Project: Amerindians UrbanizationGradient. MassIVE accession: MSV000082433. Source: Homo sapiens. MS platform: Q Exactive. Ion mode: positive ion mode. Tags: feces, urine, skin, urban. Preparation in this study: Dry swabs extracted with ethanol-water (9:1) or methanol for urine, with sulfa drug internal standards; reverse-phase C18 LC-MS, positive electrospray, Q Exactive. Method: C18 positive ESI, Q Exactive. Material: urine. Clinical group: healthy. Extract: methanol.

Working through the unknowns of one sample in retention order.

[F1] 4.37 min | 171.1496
171.1494: 926 precursor
168.0183: 250
150.0077: 470
148.9772: 131
130.0501: 325
126.0915: 146 C7H12NO+ (loss of C2H7N)
125.0963: 154 C8H13O+ (loss of CH6N2)
124.0394: 130
107.0857: 189 C8H11+ (loss of CH8N2O)
105.0337: 999
100.0759: 366 C5H10NO+ (loss of C4H9N)
97.1014: 422 C7H13+ (loss of C2H6N2O)
97.0650: 698 C6H9O+ (loss of C3H10N2)
96.0163: 142
95.0493: 141
95.0130: 362
93.0701: 154 C7H9+ (loss of C2H10N2O)
89.0711: 723 C3H9N2O+ (loss of C6H10)
88.9528: 416
84.0446: 263 C4H6NO+ (loss of C5H13N)
83.0858: 426 C6H11+ (loss of C3H8N2O)
81.0701: 183 C6H9+ (loss of C3H10N2O)
79.0545: 172 C6H7+ (loss of C3H12N2O)
72.0448: 446 C3H6NO+ (loss of C6H13N)
69.0703: 340 C5H9+ (loss of C4H10N2O)
56.9653: 158
55.0548: 455 C4H7+ (loss of C5H12N2O)
55.0184: 252 C3H3O+ (loss of C6H16N2)
ID: Ion C9H19N2O+, likely [M+H]+ of C9H18N2O; structure open. A better scan would help confirm this.

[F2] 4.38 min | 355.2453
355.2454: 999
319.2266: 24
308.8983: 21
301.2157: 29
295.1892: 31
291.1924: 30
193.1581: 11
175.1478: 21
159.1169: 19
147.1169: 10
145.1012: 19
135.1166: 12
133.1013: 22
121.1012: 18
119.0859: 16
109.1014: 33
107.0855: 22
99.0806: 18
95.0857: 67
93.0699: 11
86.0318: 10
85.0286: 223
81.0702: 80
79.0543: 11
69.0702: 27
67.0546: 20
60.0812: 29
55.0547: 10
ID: By mass alone: 159.1169 C12H15+, 145.1012 C11H13+, 135.1166 C10H15+, 133.1013 C10H13+, 121.1012 C9H13+, 119.0859 C9H11+, 109.1014 C8H13+, 107.0855 C8H11+, 99.0806 C6H11O+, 95.0857 C7H11+, 93.0699 C7H9+, 85.0286 C4H5O2+, 81.0702 C6H9+, 69.0702 C5H9+, 67.0546 C5H7+, 60.0812 C3H10N+.

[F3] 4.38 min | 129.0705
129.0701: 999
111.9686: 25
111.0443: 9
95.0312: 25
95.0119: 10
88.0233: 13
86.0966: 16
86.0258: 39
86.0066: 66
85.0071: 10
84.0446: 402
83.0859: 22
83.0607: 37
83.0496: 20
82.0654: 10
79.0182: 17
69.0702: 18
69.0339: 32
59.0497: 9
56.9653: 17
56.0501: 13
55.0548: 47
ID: Best ion formula, uncertain: C10H9+.

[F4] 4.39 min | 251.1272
251.1261: 332 precursor
233.1170: 122 C14H17O3+ (loss of H2O)
209.1176: 999 C12H17O3+ (loss of C2H2O)
208.1082: 146
205.1222: 74 C13H17O2+ (loss of CH2O2)
191.1067: 184 C12H15O2+ (loss of C2H4O2)
187.1125: 84 C13H15O+ (loss of CH2O2 + H2O)
177.0914: 300 C11H13O2+ (loss of C3H6O2)
165.1029: 121
153.0548: 100 C8H9O3+ (loss of C6H10O)
149.0964: 76 C10H13O+ (loss of C4H6O3)
145.1011: 77 C11H13+ (loss of C3H6O4)
137.0599: 155 C8H9O2+ (loss of C6H10O2)
135.1169: 74 C10H15+ (loss of C4H4O4)
135.0807: 429 C9H11O+ (loss of C5H8O3)
131.0856: 100 C10H11+ (loss of C4H8O4)
121.1014: 126 C9H13+ (loss of C5H6O4)
109.1016: 115 C8H13+ (loss of C6H6O4)
107.0858: 116 C8H11+ (loss of C6H8O4)
95.0856: 128 C7H11+ (loss of C7H8O4)
93.0700: 111 C7H9+ (loss of C7H10O4)
93.0576: 282
92.0496: 87
81.0702: 186 C6H9+ (loss of C8H10O4)
69.0703: 91 C5H9+ (loss of C9H10O4)
67.0547: 100 C5H7+ (loss of C9H12O4)
59.0497: 78 C3H7O+ (loss of C11H12O3)
57.0341: 117 C3H5O+ (loss of C11H14O3)
ID: Best ion formula, uncertain: C14H19O4+.

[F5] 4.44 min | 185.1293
185.1289: 193 precursor
162.0078: 25
149.0967: 20
143.9971: 28
143.1182: 140 C7H15N2O+ (loss of C2H2O)
127.0949: 24
126.0916: 999 C7H12NO+ (loss of C2H5NO)
125.1076: 260 C7H13N2+ (loss of C2H4O2)
121.1014: 24
109.0650: 22
107.0858: 28
102.9705: 34
100.0759: 66 C5H10NO+ (loss of C4H7NO)
98.0602: 58 C5H8NO+ (loss of C4H9NO)
84.9600: 147
83.0858: 36
ID: Ion C9H17N2O2+, likely [M+H]+ of C9H16N2O2; structure open.
Possible structures for C9H16N2O2 [M+H]+ (probability): N-[3-(2-oxopyrrolidin-1-yl)propyl]acetamide, CC(=O)NCCCN1CCCC1=O (0.43) | none of these (0.57)

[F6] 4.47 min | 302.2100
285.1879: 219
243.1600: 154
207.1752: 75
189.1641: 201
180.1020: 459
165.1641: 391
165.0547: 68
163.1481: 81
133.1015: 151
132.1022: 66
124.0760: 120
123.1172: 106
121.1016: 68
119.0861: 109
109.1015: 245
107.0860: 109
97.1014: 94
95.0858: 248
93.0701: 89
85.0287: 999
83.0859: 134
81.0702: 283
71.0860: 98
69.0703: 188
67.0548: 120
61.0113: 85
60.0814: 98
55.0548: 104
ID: By mass alone: 165.1641 C12H21+, 163.1481 C12H19+, 133.1015 C10H13+, 132.1022 C6H14NO2+, 124.0760 C7H10NO+, 123.1172 C9H15+, 121.1016 C9H13+, 119.0861 C9H11+, 109.1015 C8H13+, 107.0860 C8H11+, 97.1014 C7H13+, 95.0858 C7H11+, 93.0701 C7H9+, 85.0287 C4H5O2+, 83.0859 C6H11+, 81.0702 C6H9+, 71.0860 C5H11+, 69.0703 C5H9+, 67.0548 C5H7+, 60.0814 C3H10N+, 55.0548 C4H7+.

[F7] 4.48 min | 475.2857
458.2795: 42
457.2723: 342 C23H41N2O5S+ (loss of H2O)
361.7775: 29
346.2274: 50
345.2218: 999 C17H33N2O3S+ (loss of C6H10O3)
327.2100: 43 C17H31N2O2S+ (loss of C6H12O4)
257.1571: 173 C14H25O2S+
250.1803: 372 C15H24NO2+
229.1262: 156 C12H21O2S+
211.1159: 40 C12H19OS+
180.1024: 129 C10H14NO2+
179.1433: 171 C12H19O+
169.1049: 145 C10H17S+
165.0908: 33
161.1330: 107 C12H17+
149.0748: 47 C5H13N2OS+
145.0318: 42 C6H9O2S+
137.1325: 36
121.1012: 43 C9H13+
119.0857: 32
115.0863: 177 C5H11N2O+
109.1012: 50 C8H13+
95.0857: 164 C7H11+
86.0603: 246 C4H8NO+
83.0858: 40
81.0701: 139 C6H9+
69.0705: 48 C5H9+
67.0546: 42 C5H7+
ID: Ion C23H43N2O6S+, likely [M+H]+ of C23H42N2O6S; structure open.

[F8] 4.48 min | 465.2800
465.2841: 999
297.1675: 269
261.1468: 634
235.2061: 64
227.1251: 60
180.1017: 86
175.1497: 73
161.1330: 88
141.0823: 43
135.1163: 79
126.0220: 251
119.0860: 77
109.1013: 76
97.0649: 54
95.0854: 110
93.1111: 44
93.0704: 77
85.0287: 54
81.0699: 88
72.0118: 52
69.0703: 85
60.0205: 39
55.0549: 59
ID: By mass alone: 161.1330 C12H17+, 135.1163 C10H15+, 119.0860 C9H11+, 109.1013 C8H13+, 97.0649 C6H9O+, 95.0854 C7H11+, 93.0704 C7H9+, 85.0287 C4H5O2+, 81.0699 C6H9+, 69.0703 C5H9+, 55.0549 C4H7+.

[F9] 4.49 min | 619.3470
619.3475: 71 precursor
327.1680: 219
316.1714: 78
315.1677: 999
203.0875: 40
202.0841: 826 C10H13NNaO2+
184.0735: 24
148.0735: 204 C7H11NNaO+
ID: Likely Stercobilinogen, CCC1C(=O)NC(Cc2[nH]c(Cc3[nH]c(CC4NC(=O)C(C)C4CC)c(C)c3CCC(=O)O)c(CCC(=O)O)c2C)C1C (C33H48N4O6, [M+Na]+).
Possible structures for C33H48N4O6 [M+Na]+ (probability): Stercobilinogen, CCC1C(=O)NC(Cc2[nH]c(Cc3[nH]c(CC4NC(=O)C(C)C4CC)c(C)c3CCC(=O)O)c(CCC(=O)O)c2C)C1C (0.77) | none of these (0.23)

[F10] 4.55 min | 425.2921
389.2685: 115 C24H37O4+ (loss of 2 H2O)
371.2571: 99 C24H35O3+ (loss of 3 H2O)
353.2468: 89 C24H33O2+ (loss of H8O4)
180.1022: 128
177.0911: 101 C11H13O2+
161.1330: 84 C12H17+
157.1229: 332 C9H17O2+
147.1171: 119 C11H15+
145.1009: 107 C11H13+
135.1174: 95 C10H15+
135.0809: 99 C9H11O+
133.1014: 254 C10H13+
131.0855: 125 C10H11+
121.1018: 97 C9H13+
119.0858: 146 C9H11+
115.0757: 139 C6H11O2+
109.1012: 334 C8H13+
107.0858: 256 C8H11+
99.0806: 549 C6H11O+
95.0857: 150 C7H11+
93.0699: 136 C7H9+
85.0651: 152 C5H9O+
81.0701: 602 C6H9+
71.0862: 92 C5H11+
69.0704: 255 C5H9+
67.0550: 133 C5H7+
59.0497: 437 C3H7O+
57.0341: 999 C3H5O+
ID: Ion C24H41O6+, likely [M+H]+ of C24H40O6; structure open.

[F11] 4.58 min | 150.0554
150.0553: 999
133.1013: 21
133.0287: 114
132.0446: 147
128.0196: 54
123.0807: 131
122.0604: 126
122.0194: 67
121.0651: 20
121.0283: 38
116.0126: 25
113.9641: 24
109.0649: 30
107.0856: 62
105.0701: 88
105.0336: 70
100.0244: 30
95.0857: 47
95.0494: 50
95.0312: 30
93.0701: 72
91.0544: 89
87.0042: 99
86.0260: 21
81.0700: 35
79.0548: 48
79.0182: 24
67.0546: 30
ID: Ion formula C8H8NO2+; adduct and structure open.

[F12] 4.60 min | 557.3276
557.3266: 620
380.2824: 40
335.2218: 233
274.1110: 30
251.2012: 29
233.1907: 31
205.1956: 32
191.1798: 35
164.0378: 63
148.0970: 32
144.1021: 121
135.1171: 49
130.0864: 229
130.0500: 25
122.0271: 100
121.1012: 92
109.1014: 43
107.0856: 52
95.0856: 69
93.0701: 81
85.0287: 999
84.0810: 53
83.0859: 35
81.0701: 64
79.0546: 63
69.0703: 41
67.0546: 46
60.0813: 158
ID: By mass alone: 144.1021 C7H14NO2+, 130.0864 C6H12NO2+, 121.1012 C9H13+, 107.0856 C8H11+, 95.0856 C7H11+, 93.0701 C7H9+, 85.0287 C4H5O2+, 84.0810 C5H10N+, 81.0701 C6H9+, 79.0546 C6H7+, 60.0813 C3H10N+.

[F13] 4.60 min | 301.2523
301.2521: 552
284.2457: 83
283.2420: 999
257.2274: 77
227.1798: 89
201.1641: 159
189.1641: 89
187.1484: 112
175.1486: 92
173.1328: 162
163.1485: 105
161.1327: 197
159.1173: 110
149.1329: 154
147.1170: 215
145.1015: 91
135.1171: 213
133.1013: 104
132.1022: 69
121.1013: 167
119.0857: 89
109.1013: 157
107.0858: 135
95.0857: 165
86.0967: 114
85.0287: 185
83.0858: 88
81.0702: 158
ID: Mass differences fit H2O to 283.2420. By mass alone: 173.1328 C13H17+, 163.1485 C12H19+, 161.1327 C12H17+, 159.1173 C12H15+, 149.1329 C11H17+, 147.1170 C11H15+, 145.1015 C11H13+, 135.1171 C10H15+, 133.1013 C10H13+, 121.1013 C9H13+, 119.0857 C9H11+, 109.1013 C8H13+, 107.0858 C8H11+, 95.0857 C7H11+, 86.0967 C5H12N+, 85.0287 C4H5O2+, 83.0858 C6H11+, 81.0702 C6H9+.

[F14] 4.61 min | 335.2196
335.2194: 999 precursor
317.2108: 21
299.2010: 24
271.0868: 19
268.1115: 20
264.1784: 18
244.9542: 21
189.1132: 19 C9H17O4+ (loss of C9H15Na)
159.1180: 17 C12H15+ (loss of C6H17NaO4)
147.1165: 23 C11H15+ (loss of C7H17NaO4)
145.1010: 19 C11H13+ (loss of C7H19NaO4)
143.9662: 18
133.1009: 31 C10H13+
119.0856: 21 C9H11+
107.0856: 24 C8H11+
95.0859: 31 C7H11+
69.0706: 22 C5H9+
67.0543: 14 C5H7+
57.0705: 20 C4H9+
57.0340: 33 C3H5O+
ID: Best ion formula, uncertain: C18H32NaO4+.

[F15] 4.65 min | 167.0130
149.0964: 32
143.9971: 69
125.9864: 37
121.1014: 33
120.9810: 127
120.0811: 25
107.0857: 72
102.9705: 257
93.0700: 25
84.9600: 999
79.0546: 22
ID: Likely inorganic or metal-containing ion.

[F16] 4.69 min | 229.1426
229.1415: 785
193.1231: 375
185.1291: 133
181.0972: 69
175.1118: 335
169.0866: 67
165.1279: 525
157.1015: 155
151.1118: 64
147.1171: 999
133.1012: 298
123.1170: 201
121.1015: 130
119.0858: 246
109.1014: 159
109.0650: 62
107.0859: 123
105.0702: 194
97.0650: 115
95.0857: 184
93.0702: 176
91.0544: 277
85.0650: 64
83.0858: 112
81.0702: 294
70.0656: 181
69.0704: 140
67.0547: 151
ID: Mass differences fit 3 H2O to 175.1118. By mass alone: 169.0866 C9H13O3+, 165.1279 C11H17O+, 151.1118 C10H15O+, 123.1170 C9H15+, 121.1015 C9H13+, 109.1014 C8H13+, 109.0650 C7H9O+, 107.0859 C8H11+, 97.0650 C6H9O+, 95.0857 C7H11+, 93.0702 C7H9+, 85.0650 C5H9O+, 83.0858 C6H11+, 81.0702 C6H9+, 70.0656 C4H8N+, 69.0704 C5H9+, 67.0547 C5H7+.

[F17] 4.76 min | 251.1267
251.1253: 243 precursor
233.1167: 80 C14H17O3+ (loss of H2O)
215.1069: 63 C14H15O2+ (loss of 2 H2O)
209.1177: 999 C12H17O3+ (loss of C2H2O)
208.1082: 93
205.1229: 47 C13H17O2+ (loss of CH2O2)
191.1069: 51 C12H15O2+ (loss of C2H4O2)
165.1025: 105
153.0548: 110 C8H9O3+ (loss of C6H10O)
145.1015: 50 C11H13+ (loss of C3H6O4)
139.0391: 51 C7H7O3+ (loss of C7H12O)
137.0599: 81 C8H9O2+ (loss of C6H10O2)
131.0858: 44 C10H11+ (loss of C4H8O4)
129.0700: 39
123.0919: 41
121.1013: 46 C9H13+ (loss of C5H6O4)
120.0444: 45
109.1015: 50 C8H13+ (loss of C6H6O4)
107.0857: 45 C8H11+ (loss of C6H8O4)
105.0700: 43 C8H9+ (loss of C6H10O4)
95.0856: 79 C7H11+ (loss of C7H8O4)
93.0702: 49 C7H9+ (loss of C7H10O4)
93.0576: 194
92.0498: 82
91.0545: 69 C7H7+ (loss of C7H12O4)
81.0701: 78 C6H9+ (loss of C8H10O4)
59.0498: 68 C3H7O+ (loss of C11H12O3)
58.0294: 52
ID: Best ion formula, uncertain: C14H19O4+. A better scan would help confirm this.

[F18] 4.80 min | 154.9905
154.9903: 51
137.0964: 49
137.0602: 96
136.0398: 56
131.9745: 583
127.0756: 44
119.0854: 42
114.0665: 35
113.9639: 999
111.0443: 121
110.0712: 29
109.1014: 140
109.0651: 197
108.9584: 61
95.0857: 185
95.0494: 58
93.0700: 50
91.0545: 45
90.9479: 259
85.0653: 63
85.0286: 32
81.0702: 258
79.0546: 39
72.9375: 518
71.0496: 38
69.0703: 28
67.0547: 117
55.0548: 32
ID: Likely inorganic or metal-containing ion.

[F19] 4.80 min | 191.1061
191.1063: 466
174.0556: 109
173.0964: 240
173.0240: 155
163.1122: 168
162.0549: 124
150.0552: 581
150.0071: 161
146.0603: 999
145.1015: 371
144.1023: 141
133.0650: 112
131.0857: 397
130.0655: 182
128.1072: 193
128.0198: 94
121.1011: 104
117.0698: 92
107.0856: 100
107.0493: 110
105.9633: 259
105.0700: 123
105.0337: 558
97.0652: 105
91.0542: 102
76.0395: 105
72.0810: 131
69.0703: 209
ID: Best ion formula, uncertain: C12H15O2+. A better scan would help confirm this.
